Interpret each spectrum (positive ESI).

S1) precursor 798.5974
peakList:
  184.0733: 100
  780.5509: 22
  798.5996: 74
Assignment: Best ion formula, uncertain: C45H85NO8P+. It comes off at 4.3 min.
Assigned peaks: 798.5996 = C45H85NO8P+ precursor; 184.0733 = C5H15NO4P+

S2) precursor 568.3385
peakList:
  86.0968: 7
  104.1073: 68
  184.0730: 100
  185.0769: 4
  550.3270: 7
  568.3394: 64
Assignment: Likely formula C30H50NO7P ([M+H]+, ion C30H51NO7P+). Class: Glycerophospholipids. It comes off at 5.2 min.
Assigned peaks: 568.3394 = C30H51NO7P+ precursor; 550.3270 = C30H49NO6P+ (H2O lost); 184.0730 = C5H15NO4P+; 104.1073 = C5H14NO+; 86.0968 = C5H12N+

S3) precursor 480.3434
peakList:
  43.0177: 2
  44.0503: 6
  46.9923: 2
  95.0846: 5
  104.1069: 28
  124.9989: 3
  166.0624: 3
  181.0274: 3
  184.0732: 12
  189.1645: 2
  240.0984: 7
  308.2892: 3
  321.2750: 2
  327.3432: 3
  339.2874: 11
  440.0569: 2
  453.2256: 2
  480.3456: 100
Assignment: Likely formula C24H50NO6P ([M+H]+, ion C24H51NO6P+). A better scan would help confirm this. It comes off at 5.4 min.
Assigned peaks: 480.3456 = C24H51NO6P+ precursor; 240.0984 = C8H19NO5P+; 189.1645 = C14H21+; 184.0732 = C5H15NO4P+; 166.0624 = C5H13NO3P+; 124.9989 = C2H6O4P+; 104.1069 = C5H14NO+; 95.0846 = C7H11+; 44.0503 = C2H6N+; 43.0177 = C2H3O+

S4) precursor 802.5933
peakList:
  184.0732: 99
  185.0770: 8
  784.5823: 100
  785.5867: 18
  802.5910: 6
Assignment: Likely formula C44H84NO9P ([M+H]+, ion C44H85NO9P+). Class: Glycerophospholipids. It comes off at 5.4 min.
Assigned peaks: 802.5910 = C44H85NO9P+ precursor; 784.5823 = C44H83NO8P+ (H2O lost); 184.0732 = C5H15NO4P+

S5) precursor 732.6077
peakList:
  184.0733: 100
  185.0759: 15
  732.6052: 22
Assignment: Composition C41H84N2O6P+; not identified further. Class: Sphingolipids. The selected precursor is its M+1 isotope peak. It comes off at 5.7 min.

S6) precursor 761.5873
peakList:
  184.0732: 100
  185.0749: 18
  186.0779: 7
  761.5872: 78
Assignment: Probably PC 34:1, C42H82NO8P, as [M+H]+. The selected precursor is its M+1 isotope peak. It comes off at 5.9 min.

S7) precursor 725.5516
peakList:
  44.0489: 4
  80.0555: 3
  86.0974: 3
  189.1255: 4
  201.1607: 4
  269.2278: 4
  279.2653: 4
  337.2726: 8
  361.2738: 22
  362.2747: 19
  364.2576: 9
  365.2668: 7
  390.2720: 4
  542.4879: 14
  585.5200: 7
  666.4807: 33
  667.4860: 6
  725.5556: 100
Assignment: Low-mass fragments fit 44.0489 C2H6N+. No confident formula. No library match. It comes off at 5.9 min.

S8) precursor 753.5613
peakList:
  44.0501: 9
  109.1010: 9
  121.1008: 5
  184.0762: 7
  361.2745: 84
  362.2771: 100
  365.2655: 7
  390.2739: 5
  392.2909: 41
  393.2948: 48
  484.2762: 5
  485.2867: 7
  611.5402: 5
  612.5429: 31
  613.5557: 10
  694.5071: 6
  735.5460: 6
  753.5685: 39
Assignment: Mass differences fit C2H8NO4P to 612.5429. Low-mass fragments fit 109.1010 C8H13+. No confident formula. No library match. It comes off at 6.0 min.

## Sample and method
Organism or sample type: Homo sapiens
MS platform: 6545 Q-TOF LC/MS
Sample metadata: dose: 10 uL injection
Title: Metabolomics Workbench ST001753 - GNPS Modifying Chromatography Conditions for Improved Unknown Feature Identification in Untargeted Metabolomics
Keywords: GNPS
